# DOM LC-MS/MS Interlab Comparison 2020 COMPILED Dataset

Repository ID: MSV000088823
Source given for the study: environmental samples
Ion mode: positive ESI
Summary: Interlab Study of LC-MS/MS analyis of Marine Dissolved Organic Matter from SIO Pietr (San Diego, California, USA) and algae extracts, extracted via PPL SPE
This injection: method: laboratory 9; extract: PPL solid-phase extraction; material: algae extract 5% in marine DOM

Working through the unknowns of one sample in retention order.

Scan(Id=1, PrecMz=379.1494, RtS=304, peakList=[(245.1172,7.6,"C15H17O3+"),(259.1075,11.7,"C14H15N2O3+"),(273.1244,8.7,"C15H17N2O3+"),(291.1339,37.8,"C15H19N2O4+"),(301.1054,9.5),(301.1431,11.2),(315.1216,7.9),(315.1588,8.0),(319.1287,8.6,"C16H19N2O5+"),(343.1534,7.6),(351.1550,23.5,"C17H23N2O6+"),(361.1264,8.1),(361.1625,12.7),(379.1518,100.0,"C18H23N2O7+ precursor")])
Assignment: Best ion formula, uncertain: C18H23N2O7+. This scan alone may not settle the call.

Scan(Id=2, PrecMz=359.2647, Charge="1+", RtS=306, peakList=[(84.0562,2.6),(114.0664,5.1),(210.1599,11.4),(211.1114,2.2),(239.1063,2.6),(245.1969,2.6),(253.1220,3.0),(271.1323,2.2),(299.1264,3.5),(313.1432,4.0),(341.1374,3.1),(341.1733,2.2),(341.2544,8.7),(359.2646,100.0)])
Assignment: Precursor loses H2O to 341.2544. Low-mass fragments fit 114.0664 C4H8N3O+, 84.0562 C3H6N3+.

Scan(Id=3, PrecMz=255.1223, Charge="1+", RtS=306, peakList=[(107.0494,14.1,"C7H7O+"),(121.0649,17.6,"C8H9O+"),(135.0804,15.0,"C9H11O+"),(149.0596,78.8,"C9H9O2+"),(149.0961,6.8,"C10H13O+"),(163.0752,29.8,"C10H11O2+"),(177.0909,11.6,"C11H13O2+"),(181.0858,38.1,"C10H13O3+"),(191.0701,19.5,"C11H11O3+"),(195.1014,28.2,"C11H15O3+"),(205.0858,16.4,"C12H13O3+"),(223.0963,100.0,"C12H15O4+"),(237.1118,6.7,"C13H17O4+"),(255.1222,13.0,"C13H19O5+ precursor")])
Assignment: C13H19O5+; most likely C13H18O5 as [M+H]+. No structure assigned.

Scan(Id=4, PrecMz=367.1747, Charge="1+", RtS=309, peakList=[(201.0909,70.7,"C13H13O2+"),(215.1064,63.8,"C14H15O2+"),(219.1014,63.7,"C13H15O3+"),(229.0859,71.8),(243.1014,70.0),(247.0963,60.9,"C14H15O4+"),(261.1119,92.2,"C15H17O4+"),(289.1068,100.0,"C16H17O5+"),(289.1430,79.0),(307.1167,61.6),(321.1327,63.3),(331.1534,66.5),(349.1277,80.0),(349.1629,88.7)])
Assignment: C19H27O7+; most likely C19H26O7 as [M+H]+. No structure assigned.

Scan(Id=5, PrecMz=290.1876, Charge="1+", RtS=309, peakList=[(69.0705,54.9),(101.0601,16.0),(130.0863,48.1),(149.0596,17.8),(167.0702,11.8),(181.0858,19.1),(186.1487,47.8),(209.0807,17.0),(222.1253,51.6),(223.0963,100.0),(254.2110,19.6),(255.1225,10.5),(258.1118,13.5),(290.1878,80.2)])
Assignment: Reads as calcium adduct ion (CaC12H30N2O3+).

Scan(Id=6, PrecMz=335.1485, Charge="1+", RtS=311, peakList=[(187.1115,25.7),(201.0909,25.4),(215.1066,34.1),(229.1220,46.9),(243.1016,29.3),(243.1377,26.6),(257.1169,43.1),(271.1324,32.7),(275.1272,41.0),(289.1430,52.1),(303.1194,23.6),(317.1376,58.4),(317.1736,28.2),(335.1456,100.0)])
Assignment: Precursor loses CH2O2 to 289.1430, C2H4O2 to 275.1272, CH2O2 + H2O to 271.1324.

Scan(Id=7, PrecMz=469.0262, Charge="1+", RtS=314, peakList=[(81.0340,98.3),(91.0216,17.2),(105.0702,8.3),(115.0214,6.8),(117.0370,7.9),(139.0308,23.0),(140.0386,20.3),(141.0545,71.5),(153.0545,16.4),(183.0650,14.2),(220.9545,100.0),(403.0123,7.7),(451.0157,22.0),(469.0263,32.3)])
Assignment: Low-mass fragments fit 153.0545 C8H9O3+, 141.0545 C7H9O3+, 105.0702 C8H9+, 81.0340 C5H5O+.

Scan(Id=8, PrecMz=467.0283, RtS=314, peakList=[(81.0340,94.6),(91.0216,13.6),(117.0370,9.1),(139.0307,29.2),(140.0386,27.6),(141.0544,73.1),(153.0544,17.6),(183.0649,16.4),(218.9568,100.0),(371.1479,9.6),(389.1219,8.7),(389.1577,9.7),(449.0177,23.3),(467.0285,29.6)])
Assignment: Low-mass fragments fit 141.0544 C7H9O3+, 81.0340 C5H5O+.

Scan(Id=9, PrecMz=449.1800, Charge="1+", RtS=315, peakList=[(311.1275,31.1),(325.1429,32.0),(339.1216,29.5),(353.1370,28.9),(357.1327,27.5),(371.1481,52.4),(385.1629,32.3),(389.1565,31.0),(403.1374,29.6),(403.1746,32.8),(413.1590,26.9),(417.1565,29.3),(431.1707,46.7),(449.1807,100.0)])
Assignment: C23H29O9+; most likely C23H28O9 as [M+H]+. No structure assigned.

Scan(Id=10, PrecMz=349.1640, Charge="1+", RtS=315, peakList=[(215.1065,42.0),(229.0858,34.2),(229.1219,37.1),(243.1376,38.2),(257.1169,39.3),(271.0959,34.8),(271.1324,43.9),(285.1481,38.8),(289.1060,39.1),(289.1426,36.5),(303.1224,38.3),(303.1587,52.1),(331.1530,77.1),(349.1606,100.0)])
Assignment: Precursor loses CH2O2 to 303.1587, C2H6O to 303.1224, CH2O2 + H2O to 285.1481.

Scan(Id=11, PrecMz=199.1326, Charge="1+", RtS=316, peakList=[(93.0703,21.5,"C7H9+"),(97.0652,33.2,"C6H9O+"),(107.0858,15.6,"C8H11+"),(119.0857,45.5,"C9H11+"),(121.1013,100.0,"C9H13+"),(123.0805,32.4,"C8H11O+"),(125.0598,12.0,"C7H9O2+"),(135.1168,28.6,"C10H15+"),(139.0752,47.1,"C8H11O2+"),(139.1116,26.9,"C9H15O+"),(145.1011,34.0,"C11H13+"),(163.1116,61.6,"C11H15O+"),(167.0701,62.7),(181.1221,87.1,"C11H17O2+")])
Assignment: C11H19O3+; most likely C11H18O3 as [M+H]+. No structure assigned.

Scan(Id=12, PrecMz=467.1908, RtS=316, peakList=[(81.0340,100.0,"C5H5O+"),(91.0217,12.8),(99.0444,8.8,"C5H7O2+"),(139.0309,24.5),(140.0387,21.8),(141.0545,72.9,"C7H9O3+"),(153.0545,14.0,"C8H9O3+"),(183.0650,13.0,"C9H11O4+"),(218.9569,90.8),(371.1483,8.6),(389.1585,8.9),(401.0149,12.7),(449.0180,22.9),(467.1902,12.1,"C23H31O10+ precursor")])
Assignment: The ion is C23H31O10+. This scan alone may not settle the call.

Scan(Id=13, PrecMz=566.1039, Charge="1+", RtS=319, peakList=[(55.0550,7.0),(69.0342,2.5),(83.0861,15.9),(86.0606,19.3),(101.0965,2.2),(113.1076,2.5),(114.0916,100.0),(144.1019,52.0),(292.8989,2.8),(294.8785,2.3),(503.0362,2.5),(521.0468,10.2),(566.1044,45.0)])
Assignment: Precursor loses C2H7N to 521.0468. Low-mass fragments fit 144.1019 C7H14NO2+, 114.0916 C6H12NO+, 86.0606 C4H8NO+, 83.0861 C6H11+.

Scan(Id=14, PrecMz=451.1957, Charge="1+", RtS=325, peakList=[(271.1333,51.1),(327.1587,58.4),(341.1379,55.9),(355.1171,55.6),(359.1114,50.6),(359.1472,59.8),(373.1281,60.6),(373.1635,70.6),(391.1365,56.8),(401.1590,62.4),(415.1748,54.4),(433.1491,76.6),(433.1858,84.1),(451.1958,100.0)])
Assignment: The ion is C23H31O9+.

Scan(Id=15, PrecMz=199.0962, Charge="1+", RtS=330, peakList=[(57.0342,11.0,"C3H5O+"),(83.0861,4.3,"C6H11+"),(93.0703,18.4,"C7H9+"),(107.0858,5.2,"C8H11+"),(111.0807,17.0,"C7H11O+"),(121.0649,9.5,"C8H9O+"),(121.1013,7.0,"C9H13+"),(125.0598,5.1,"C7H9O2+"),(135.1168,6.2),(139.0752,100.0,"C8H11O2+"),(149.0596,4.9,"C9H9O2+"),(163.1116,17.3),(167.0701,56.1,"C9H11O3+"),(181.1221,11.1)])
Assignment: C10H15O4+; most likely C10H14O4 as [M+H]+. No structure assigned.

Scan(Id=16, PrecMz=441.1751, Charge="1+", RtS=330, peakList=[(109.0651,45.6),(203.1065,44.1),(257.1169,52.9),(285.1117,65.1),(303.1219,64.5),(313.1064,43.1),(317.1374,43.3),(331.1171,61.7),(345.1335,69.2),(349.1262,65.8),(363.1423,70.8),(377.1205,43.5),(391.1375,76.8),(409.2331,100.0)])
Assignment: Best ion formula, uncertain: C21H29O10+.

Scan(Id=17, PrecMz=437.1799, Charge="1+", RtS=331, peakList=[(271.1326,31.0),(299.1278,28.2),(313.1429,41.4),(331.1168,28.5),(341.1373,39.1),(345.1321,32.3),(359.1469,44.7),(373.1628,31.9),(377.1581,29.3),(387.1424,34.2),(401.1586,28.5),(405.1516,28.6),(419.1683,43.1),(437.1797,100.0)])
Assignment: The ion is C22H29O9+. This scan alone may not settle the call.

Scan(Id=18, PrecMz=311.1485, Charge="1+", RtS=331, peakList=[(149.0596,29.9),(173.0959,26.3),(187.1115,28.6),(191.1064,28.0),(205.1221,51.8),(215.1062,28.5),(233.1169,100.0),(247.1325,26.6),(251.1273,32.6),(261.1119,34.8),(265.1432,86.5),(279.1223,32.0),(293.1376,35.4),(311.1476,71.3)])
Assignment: Precursor loses CH4O to 279.1223, CH2O2 to 265.1432, C2H4O2 to 251.1273, CH2O2 + H2O to 247.1325.

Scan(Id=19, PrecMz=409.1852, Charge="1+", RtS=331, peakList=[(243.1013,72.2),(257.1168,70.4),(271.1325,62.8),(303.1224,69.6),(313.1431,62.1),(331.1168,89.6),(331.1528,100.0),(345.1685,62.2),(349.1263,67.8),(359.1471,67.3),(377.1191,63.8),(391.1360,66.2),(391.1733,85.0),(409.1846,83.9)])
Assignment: The ion is C21H29O8+. This scan alone may not settle the call.

Scan(Id=20, PrecMz=399.1645, Charge="1+", RtS=336, peakList=[(173.0957,69.8,"C12H13O+"),(187.1115,54.4,"C13H15O+"),(201.0911,67.8,"C13H13O2+"),(215.1064,57.9,"C14H15O2+"),(219.1014,60.3,"C13H15O3+"),(229.0855,54.7),(233.1170,60.4,"C14H17O3+"),(243.1012,61.4),(261.1120,88.2,"C15H17O4+"),(275.1281,55.7,"C16H19O4+"),(289.1073,81.7,"C16H17O5+"),(307.1170,62.9),(321.1321,100.0),(349.1270,80.0)])
Assignment: Best ion formula, uncertain: C19H27O9+.

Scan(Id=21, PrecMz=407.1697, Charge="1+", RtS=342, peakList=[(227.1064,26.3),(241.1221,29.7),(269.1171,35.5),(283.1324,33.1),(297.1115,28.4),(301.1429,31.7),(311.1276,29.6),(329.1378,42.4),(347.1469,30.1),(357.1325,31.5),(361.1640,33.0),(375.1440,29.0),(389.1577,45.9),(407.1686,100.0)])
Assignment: C21H27O8+; most likely C21H26O8 as [M+H]+. No structure assigned.

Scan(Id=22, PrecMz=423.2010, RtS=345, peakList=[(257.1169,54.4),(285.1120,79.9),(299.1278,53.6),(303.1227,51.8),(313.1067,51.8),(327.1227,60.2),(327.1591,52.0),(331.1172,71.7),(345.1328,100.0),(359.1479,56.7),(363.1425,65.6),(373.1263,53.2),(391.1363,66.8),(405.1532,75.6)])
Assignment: C22H31O8+; most likely C22H30O8 as [M+H]+. No structure assigned.

Scan(Id=23, PrecMz=269.1379, Charge="1+", RtS=349, peakList=[(111.0443,13.7,"C6H7O2+"),(121.0649,42.1,"C8H9O+"),(135.0804,14.1,"C9H11O+"),(149.0960,12.8,"C10H13O+"),(163.0752,74.1,"C10H11O2+"),(177.0909,60.4,"C11H13O2+"),(191.1065,19.4,"C12H15O2+"),(193.0859,20.6,"C11H13O3+"),(195.1015,54.1,"C11H15O3+"),(205.0858,27.3,"C12H13O3+"),(209.1170,24.9,"C12H17O3+"),(219.1014,20.7,"C13H15O3+"),(237.1118,100.0,"C13H17O4+"),(269.1373,14.7,"C14H21O5+ precursor")])
Assignment: C14H21O5+; most likely C14H20O5 as [M+H]+. No structure assigned.

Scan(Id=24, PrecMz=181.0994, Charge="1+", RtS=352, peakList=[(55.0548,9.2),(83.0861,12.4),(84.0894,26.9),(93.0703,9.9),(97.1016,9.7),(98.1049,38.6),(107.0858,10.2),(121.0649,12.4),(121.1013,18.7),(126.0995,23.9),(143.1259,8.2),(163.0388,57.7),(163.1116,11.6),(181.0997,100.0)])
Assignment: Low-mass fragments fit 107.0858 C8H11+, 97.1016 C7H13+, 93.0703 C7H9+, 83.0861 C6H11+, 55.0548 C4H7+.

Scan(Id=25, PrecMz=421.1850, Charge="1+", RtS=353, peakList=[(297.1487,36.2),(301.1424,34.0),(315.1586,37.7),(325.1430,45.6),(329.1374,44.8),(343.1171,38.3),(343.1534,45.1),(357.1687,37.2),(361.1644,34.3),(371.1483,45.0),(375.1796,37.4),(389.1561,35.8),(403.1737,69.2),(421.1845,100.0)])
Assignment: C22H29O8+; most likely C22H28O8 as [M+H]+. No structure assigned.

Scan(Id=26, PrecMz=178.0991, Charge="1+", RtS=358, peakList=[(55.0550,18.5,"C4H7+"),(57.0706,9.7,"C4H9+"),(69.0341,4.9,"C4H5O+"),(69.0705,3.8,"C5H9+"),(83.0860,36.5,"C6H11+"),(86.0605,7.2,"C4H8NO+"),(97.1016,47.3,"C7H13+"),(100.0760,5.9,"C5H10NO+"),(100.1124,6.0,"C6H14N+"),(105.0338,3.3),(107.0858,6.9),(125.0962,26.4),(142.1226,9.0,"C8H16NO+"),(178.0992,100.0,"C8H17ClNO+ precursor")])
Assignment: C8H17ClNO+; most likely C8H16ClNO as [M+H]+. No structure assigned.
Chance of each structure for C8H16ClNO [M+H]+: 8-chlorooctanamide, NC(=O)CCCCCCCCl: 0.34 | 3-chlorooctanamide, CCCCCC(Cl)CC(N)=O: 0.06 | none of these: 0.60

Scan(Id=27, PrecMz=425.1800, Charge="1+", RtS=358, peakList=[(227.1067,49.6,"C15H15O2+"),(241.1221,58.9,"C16H17O2+"),(255.1013,54.1),(259.1329,66.4,"C16H19O3+"),(269.1167,51.3),(273.1120,59.0,"C16H17O4+"),(287.1273,69.1),(301.1431,54.9,"C18H21O4+"),(315.1224,66.8,"C18H19O5+"),(329.1378,70.9),(333.1315,59.0),(347.1476,100.0),(375.1436,70.6,"C20H23O7+"),(393.1522,55.7)])
Assignment: C21H29O9+; most likely C21H28O9 as [M+H]+. No structure assigned.

Scan(Id=28, PrecMz=237.1094, Charge="1+", RtS=363, peakList=[(123.0805,4.4,"C8H11O+"),(135.0804,5.6,"C9H11O+"),(149.0960,6.7,"C10H13O+"),(159.0803,4.3,"C11H11O+"),(159.1167,4.5),(163.0753,6.3,"C10H11O2+"),(177.0909,12.5,"C11H13O2+"),(177.1272,5.9),(179.1065,4.3,"C11H15O2+"),(191.1064,7.1),(205.0858,5.3),(219.1016,4.7),(219.1378,6.5),(237.1098,100.0,"C11H18NaO4+ precursor")])
Assignment: Best ion formula, uncertain: C11H18NaO4+.

Scan(Id=29, PrecMz=229.1432, Charge="1+", RtS=364, peakList=[(81.0704,18.5,"C6H9+"),(105.0702,12.4,"C8H9+"),(109.0651,12.4,"C7H9O+"),(119.0857,12.5,"C9H11+"),(123.1169,17.3,"C9H15+"),(147.1167,71.0,"C11H15+"),(157.1012,17.9,"C12H13+"),(165.1273,39.2,"C11H17O+"),(169.0858,15.0,"C9H13O3+"),(175.1116,17.8,"C12H15O+"),(183.1167,11.2),(193.1222,11.1,"C12H17O2+"),(201.0910,11.2),(229.1432,100.0,"C12H21O4+ precursor")])
Assignment: Likely the lipid FA 12:2;O2 (C12H20O4, [M+H]+).
